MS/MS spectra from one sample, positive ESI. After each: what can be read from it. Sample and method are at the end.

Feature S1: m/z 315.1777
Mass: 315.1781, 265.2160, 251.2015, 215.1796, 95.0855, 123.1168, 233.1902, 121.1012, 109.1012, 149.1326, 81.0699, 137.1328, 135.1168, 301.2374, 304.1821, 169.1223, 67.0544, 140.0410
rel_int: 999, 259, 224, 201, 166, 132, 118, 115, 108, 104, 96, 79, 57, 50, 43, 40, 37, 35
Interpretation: Low-mass fragments fit 149.1326 C11H17+, 137.1328 C10H17+, 135.1168 C10H15+, 123.1168 C9H15+, 121.1012 C9H13+, 109.1012 C8H13+, 95.0855 C7H11+, 81.0699 C6H9+, 67.0544 C5H7+. RT = 24.7 min

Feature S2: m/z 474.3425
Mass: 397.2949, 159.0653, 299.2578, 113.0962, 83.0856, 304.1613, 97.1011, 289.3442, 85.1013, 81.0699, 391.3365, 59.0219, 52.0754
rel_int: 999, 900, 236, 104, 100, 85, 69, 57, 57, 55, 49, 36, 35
ann: C23H41O5+, C7H11O4+, C18H35O3+, C7H13O+, C6H11+, -, C7H13+, -, C6H13+, C6H9+, -, -, -
Interpretation: Ion formula probably C25H48NO7+. RT = 24.7 min

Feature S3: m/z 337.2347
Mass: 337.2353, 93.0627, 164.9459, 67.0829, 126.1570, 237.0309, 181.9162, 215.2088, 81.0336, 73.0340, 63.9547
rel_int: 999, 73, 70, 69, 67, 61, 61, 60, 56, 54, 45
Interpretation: The ion is C18H34NaO4+. Another ion of the same compound would help confirm this. RT = 24.8 min

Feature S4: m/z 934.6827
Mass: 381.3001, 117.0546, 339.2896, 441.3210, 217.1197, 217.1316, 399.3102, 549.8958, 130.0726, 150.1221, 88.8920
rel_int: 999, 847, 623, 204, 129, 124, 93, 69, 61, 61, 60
ann: C23H41O4+, C5H9O3+, C21H39O3+, C25H45O6+, -, -, C23H43O5+, -, -, -, -
Interpretation: Ion formula probably C50H96NO14+. Another ion of the same compound would help confirm this. RT = 24.9 min

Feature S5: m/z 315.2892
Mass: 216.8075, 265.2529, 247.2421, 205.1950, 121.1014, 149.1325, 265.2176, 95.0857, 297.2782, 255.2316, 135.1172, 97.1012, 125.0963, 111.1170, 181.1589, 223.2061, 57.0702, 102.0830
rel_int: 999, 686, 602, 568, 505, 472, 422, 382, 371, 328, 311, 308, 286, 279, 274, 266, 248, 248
ann: -, C18H33O+, C18H31+, -, C9H13+, C11H17+, -, C7H11+, C19H37O2+, C16H31O2+, C10H15+, C7H13+, C8H13O+, C8H15+, -, -, C4H9+, -
Interpretation: Ion C19H39O3+, likely [M+H]+ of C19H38O3; structure open. RT = 24.9 min

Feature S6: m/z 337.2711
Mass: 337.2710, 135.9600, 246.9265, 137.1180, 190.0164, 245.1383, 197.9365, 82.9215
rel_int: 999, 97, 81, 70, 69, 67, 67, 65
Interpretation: The ion is C19H38NaO3+. Another ion of the same compound would help confirm this. RT = 24.9 min

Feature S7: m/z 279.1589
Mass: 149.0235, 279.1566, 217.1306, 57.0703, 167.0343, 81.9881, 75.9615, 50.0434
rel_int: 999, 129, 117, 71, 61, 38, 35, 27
ann: C8H5O3+, C16H23O4+ precursor, -, C4H9+, C8H7O4+, -, -, -
Interpretation: [M+H]+ of C16H22O4; a weak lead is MEHP, CCCCC(CC)COC(=O)c1ccccc1C(=O)O or something close to it. Class: Benzene and substituted derivatives. RT = 25.0 min.
Candidates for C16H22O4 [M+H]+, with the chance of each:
MEHP, CCCCC(CC)COC(=O)c1ccccc1C(=O)O, p=0.32
Octyl hydrogen phthalate, CCCCCCCCOC(=O)c1ccccc1C(=O)O, p=0.04
not listed, p=0.64

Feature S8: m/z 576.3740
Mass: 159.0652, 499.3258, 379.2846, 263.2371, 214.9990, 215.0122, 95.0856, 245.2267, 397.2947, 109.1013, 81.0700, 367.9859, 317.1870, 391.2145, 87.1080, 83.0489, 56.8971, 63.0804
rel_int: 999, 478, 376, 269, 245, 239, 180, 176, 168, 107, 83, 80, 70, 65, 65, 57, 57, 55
ann: C7H11O4+, C27H47O8+, C23H39O4+, C18H31O+, -, -, C7H11+, C18H29+, C23H41O5+, C8H13+, C6H9+, -, -, -, -, C5H7O+, -, -
Interpretation: [M+NH4]+ of C29H50O10; a weak lead is 2,3-diacetyloxypropyl 9,10-diacetyloxyoctadecanoate, CCCCCCCCC(OC(C)=O)C(CCCCCCCC(=O)OCC(COC(C)=O)OC(C)=O)OC(C)=O or something close to it. RT = 25.0 min.
Candidates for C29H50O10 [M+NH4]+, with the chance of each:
2,3-diacetyloxypropyl 9,10-diacetyloxyoctadecanoate, CCCCCCCCC(OC(C)=O)C(CCCCCCCC(=O)OCC(COC(C)=O)OC(C)=O)OC(C)=O, p=0.30
1,3-diacetyloxypropan-2-yl 9,10-diacetyloxyoctadecanoate, CCCCCCCCC(OC(C)=O)C(CCCCCCCC(=O)OC(COC(C)=O)COC(C)=O)OC(C)=O, p=0.06
not listed, p=0.64

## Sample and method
Source given for the study: environmental samples
Material: algae extract 5% in marine DOM
Extract: PPL solid-phase extraction
Method: laboratory 24
Project: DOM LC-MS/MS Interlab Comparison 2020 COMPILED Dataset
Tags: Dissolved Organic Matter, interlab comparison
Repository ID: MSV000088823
